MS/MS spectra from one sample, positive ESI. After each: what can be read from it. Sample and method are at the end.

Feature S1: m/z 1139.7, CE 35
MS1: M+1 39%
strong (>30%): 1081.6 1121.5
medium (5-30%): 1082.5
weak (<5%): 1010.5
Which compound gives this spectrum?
Likely Aureobasidin A, CCC(C)C1NC(=O)C2CCCN2C(=O)C(Cc2ccccc2)N(C)C(=O)C(Cc2ccccc2)NC(=O)C(C(C)C)N(C)C(=O)C(C(C)CC)OC(=O)C(C(C)(C)O)N(C)C(=O)C(CC(C)C)NC(=O)C(C(C)C)N(C)C1=O or a close isomer (C60H92N8O11, [M+K]+). Another ion of the same compound would help confirm this. Observed at 26.7 min.

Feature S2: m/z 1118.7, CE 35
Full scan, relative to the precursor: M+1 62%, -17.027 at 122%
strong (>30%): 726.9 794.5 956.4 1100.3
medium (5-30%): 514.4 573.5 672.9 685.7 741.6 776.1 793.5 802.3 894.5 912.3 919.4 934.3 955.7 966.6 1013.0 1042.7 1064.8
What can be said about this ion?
Best ion formula, uncertain: C60H96N9O11+. Another ion of the same compound would help confirm this. Observed at 26.8 min.

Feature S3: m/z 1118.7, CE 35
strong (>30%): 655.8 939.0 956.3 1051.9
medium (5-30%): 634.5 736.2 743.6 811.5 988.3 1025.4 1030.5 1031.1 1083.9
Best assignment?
Best ion formula, uncertain: C60H96N9O11+. Another ion of the same compound would help confirm this. Observed at 26.7 min.

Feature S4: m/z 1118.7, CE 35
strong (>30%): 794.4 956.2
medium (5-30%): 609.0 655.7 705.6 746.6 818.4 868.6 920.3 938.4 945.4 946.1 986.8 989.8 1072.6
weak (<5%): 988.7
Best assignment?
Best ion formula, uncertain: C60H96N9O11+. Another ion of the same compound would help confirm this. Observed at 26.8 min.

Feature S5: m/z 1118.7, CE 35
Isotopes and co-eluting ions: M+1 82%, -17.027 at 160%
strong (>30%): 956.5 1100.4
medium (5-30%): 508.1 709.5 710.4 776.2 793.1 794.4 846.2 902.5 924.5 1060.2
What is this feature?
Best ion formula, uncertain: C60H96N9O11+. Another ion of the same compound would help confirm this. Observed at 26.7 min.

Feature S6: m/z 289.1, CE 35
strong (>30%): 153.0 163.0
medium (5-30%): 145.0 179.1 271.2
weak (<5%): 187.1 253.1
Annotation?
The ion is C15H13O6+. A better scan would help confirm this. Observed at 26.7 min.

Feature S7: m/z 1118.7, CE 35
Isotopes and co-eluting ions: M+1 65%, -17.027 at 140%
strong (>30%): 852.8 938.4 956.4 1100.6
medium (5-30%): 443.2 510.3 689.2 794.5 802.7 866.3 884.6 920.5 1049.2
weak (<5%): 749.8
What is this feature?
Best ion formula, uncertain: C60H96N9O11+. Another ion of the same compound would help confirm this. Observed at 26.7 min.

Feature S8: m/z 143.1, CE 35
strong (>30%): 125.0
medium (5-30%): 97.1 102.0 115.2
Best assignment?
Best ion formula, uncertain: C7H15N2O+. Observed at 26.8 min.

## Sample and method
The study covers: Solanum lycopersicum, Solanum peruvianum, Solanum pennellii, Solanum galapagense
Instrument: LTQ-FT (Thermo Fisher Scientific)
Sample: organism: Solanum pimpinellifolium; tissue: fruit; cultivar: LA1589
Title: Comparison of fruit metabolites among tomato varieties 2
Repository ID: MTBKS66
